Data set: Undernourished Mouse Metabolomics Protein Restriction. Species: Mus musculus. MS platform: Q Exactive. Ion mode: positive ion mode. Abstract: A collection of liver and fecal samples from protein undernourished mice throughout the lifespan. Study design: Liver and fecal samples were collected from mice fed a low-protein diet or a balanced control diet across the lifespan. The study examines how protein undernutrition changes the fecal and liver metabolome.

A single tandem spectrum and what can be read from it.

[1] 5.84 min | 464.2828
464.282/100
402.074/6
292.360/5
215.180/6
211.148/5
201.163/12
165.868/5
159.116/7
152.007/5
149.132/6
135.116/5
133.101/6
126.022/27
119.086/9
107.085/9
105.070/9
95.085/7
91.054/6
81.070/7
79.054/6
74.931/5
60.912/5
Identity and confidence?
[M+H-2H2O]+ of C26H45NO6S; probably Taurochenodeoxycholic acid, CC(CCC(=O)NCCS(=O)(=O)O)C1CCC2C3C(O)CC4CC(O)CCC4(C)C3CCC12C or a near isomer. Class: Steroids and steroid derivatives. Estimated probability 0.82.
Structure candidates, most likely first: Taurodeoxycholic acid, CC(CCC(=O)NCCS(=O)(=O)O)C1CCC2C3CCC4CC(O)CCC4(C)C3CC(O)C12C as [M+H-2H2O]+: 30%; CC(CCC(=O)NCCS(=O)(=O)O)C1CCC2=C3CCC4CC(O)CCC4(C)C3CCC21C as [M+H-H2O]+: 15%; Taurochenodeoxycholic acid, CC(CCC(=O)NCCS(=O)(=O)O)C1CCC2C3C(O)CC4CC(O)CCC4(C)C3CCC12C as [M+H-2H2O]+: 6%; CC(CCC(=O)NCCS(=O)(=O)O)C1CCC2C1C(C)CC1C2C(O)CC2CC(O)CCC21C as [M+H-2H2O]+: 5%; something else: 44%
